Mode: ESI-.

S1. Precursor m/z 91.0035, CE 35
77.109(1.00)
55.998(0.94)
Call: Likely inorganic or metal-containing ion. This scan alone may not settle the call. RT = 586 s

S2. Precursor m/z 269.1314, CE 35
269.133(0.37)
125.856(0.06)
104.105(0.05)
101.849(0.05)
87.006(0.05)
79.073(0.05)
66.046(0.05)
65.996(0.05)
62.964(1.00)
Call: Best ion formula, uncertain: C14H22O3P-. RT = 589 s

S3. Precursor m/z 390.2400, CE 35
390.240(1.00) "precursor"
373.231(0.01)
372.229(0.08) "C21H30N3O3-"
370.974(0.01)
305.174(0.05)
304.983(0.04)
289.156(0.01) "C16H21N2O3-"
286.992(0.02)
266.986(0.04)
254.986(0.01)
248.104(0.06) "C12H14N3O3-"
232.085(0.01) "C12H12N2O3-•"
216.989(0.01)
192.989(0.01)
175.015(0.09)
101.060(0.01) "C5H9O2-"
100.076(0.02) "C5H10NO-"
Call: Ion C21H32N3O4-, likely [M-H]- of C21H33N3O4; structure open. RT = 590 s.
Chance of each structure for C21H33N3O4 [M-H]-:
0.14 CC(C)(C)C(=O)Nc1cc(NC(=O)C(C)(C)C)c(O)c(NC(=O)C(C)(C)C)c1 (in silico)
0.06 CC(C)(C)NC(=O)c1cc(NC(=O)C(C)(C)C)c(O)c(NC(=O)C(C)(C)C)c1
0.03 CC(C)(C)NC(=O)c1cc(NC(=O)C(C)(C)C)cc(NC(=O)C(C)(C)C)c1O
0.77 not listed

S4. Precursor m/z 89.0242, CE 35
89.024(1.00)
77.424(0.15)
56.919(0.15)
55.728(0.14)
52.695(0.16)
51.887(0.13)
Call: Best ion formula, uncertain: C3H5O3-. Possibly formed in the source. RT = 591 s

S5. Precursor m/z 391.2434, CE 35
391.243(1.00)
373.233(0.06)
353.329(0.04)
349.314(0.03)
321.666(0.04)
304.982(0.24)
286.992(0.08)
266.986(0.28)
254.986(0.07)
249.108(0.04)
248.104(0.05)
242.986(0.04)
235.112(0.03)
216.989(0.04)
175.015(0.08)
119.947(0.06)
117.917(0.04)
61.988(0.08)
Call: Best ion formula, uncertain: C21H32N3O4-. The selected precursor is its M+1 isotope peak. The spectrum may be mixed. RT = 591 s

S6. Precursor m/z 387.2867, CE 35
349.853(0.11)
331.248(0.12) "C18H35O5-"
328.870(0.12)
283.276(0.13) "C17H35N2O-"
282.981(0.15)
243.005(0.11)
232.018(0.10)
222.998(0.13)
216.989(0.12)
136.894(0.17)
123.982(0.10)
105.139(0.09)
102.056(1.00) "C4H8NO2-"
89.024(0.11) "C3H5O3-"
83.019(0.10)
Call: Best ion formula, uncertain: C20H39N2O5-. RT = 593 s

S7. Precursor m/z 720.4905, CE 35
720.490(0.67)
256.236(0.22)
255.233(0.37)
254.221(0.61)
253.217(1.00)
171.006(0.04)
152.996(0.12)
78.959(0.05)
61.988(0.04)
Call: Best ion formula, uncertain: C38H72O10P-. RT = 593 s

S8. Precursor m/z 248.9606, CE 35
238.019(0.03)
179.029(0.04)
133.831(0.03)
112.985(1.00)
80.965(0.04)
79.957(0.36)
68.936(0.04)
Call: Likely inorganic or metal-containing ion. RT = 594 s

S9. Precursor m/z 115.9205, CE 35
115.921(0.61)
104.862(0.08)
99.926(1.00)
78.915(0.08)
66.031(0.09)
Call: Likely inorganic or metal-containing ion. RT = 596 s

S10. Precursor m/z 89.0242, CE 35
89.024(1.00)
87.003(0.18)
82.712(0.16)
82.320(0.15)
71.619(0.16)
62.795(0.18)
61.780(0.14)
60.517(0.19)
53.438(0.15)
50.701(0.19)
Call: Best ion formula, uncertain: C3H5O3-. Possibly formed in the source. Some main peaks are unassigned, so the spectrum may be mixed. RT = 596 s

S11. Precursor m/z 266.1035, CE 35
266.103(1.00) "precursor"
204.103(0.28) "C12H14NO2-"
194.082(0.28) "C10H12NO3-"
191.107(0.09) "C12H15O2-"
176.120(0.18) "C12H16O-•"
175.112(0.20) "C12H15O-"
149.997(0.09)
129.975(0.16)
126.135(0.06)
96.960(0.30)
61.988(0.60)
59.013(0.13) "C2H3O2-"
Call: Best ion formula, uncertain: C13H16NO5-. RT = 597 s

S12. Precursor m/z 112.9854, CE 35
68.995(1.00) "CF3-"
Call: [M-H]- of C2HF3O2, probably Trifluoroacetic acid, O=C(O)C(F)(F)F. Class: Carboxylic acids and derivatives. RT = 598 s.
Chance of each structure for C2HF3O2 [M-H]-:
0.81 Trifluoroacetic acid, O=C(O)C(F)(F)F
0.19 not listed

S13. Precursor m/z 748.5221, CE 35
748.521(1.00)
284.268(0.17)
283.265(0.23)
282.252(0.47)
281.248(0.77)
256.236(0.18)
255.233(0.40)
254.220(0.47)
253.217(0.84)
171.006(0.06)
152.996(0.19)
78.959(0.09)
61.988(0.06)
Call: Best ion formula, uncertain: C40H76O10P-. RT = 598 s

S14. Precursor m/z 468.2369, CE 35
468.236(0.61) "precursor"
463.051(0.06)
388.983(0.12)
382.973(0.07)
373.290(0.07)
335.877(0.06)
305.002(0.10)
302.987(0.08)
284.996(0.09)
266.987(0.07)
242.931(0.06)
221.869(0.06)
201.139(0.07)
169.830(0.06)
135.180(0.05)
127.019(0.06)
98.131(0.05)
88.957(0.05)
78.959(1.00) "O3P-"
61.988(0.21)
Call: Best ion formula, uncertain: C20H39NO9P-. This ion alone may not settle the call. RT = 600 s

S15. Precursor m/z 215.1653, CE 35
215.165(0.11) "precursor"
161.157(0.06)
125.873(0.07)
105.084(0.07)
100.933(0.05)
80.980(0.06)
78.089(0.06)
59.014(1.00) "C2H3O2-"
Call: [M-H]- of C12H24O3; probably 3-hydroxylauric acid, CCCCCCCCCC(O)CC(=O)O or a near isomer. RT = 600 s.
Chance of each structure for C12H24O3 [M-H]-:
0.76 3-hydroxylauric acid, CCCCCCCCCC(O)CC(=O)O
0.24 not listed

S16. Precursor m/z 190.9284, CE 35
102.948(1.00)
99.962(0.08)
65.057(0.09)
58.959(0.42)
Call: Likely inorganic or metal-containing ion. This scan alone may not settle the call. RT = 600 s

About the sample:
Organism or sample type: Vibrio cholerae
MS platform: Thermo Fusion Orbitrap
Sample: material: bacterial cells; strain: N16961 background; method: rp neg; sample source: Bacterial origin; factor: mutanat
Project: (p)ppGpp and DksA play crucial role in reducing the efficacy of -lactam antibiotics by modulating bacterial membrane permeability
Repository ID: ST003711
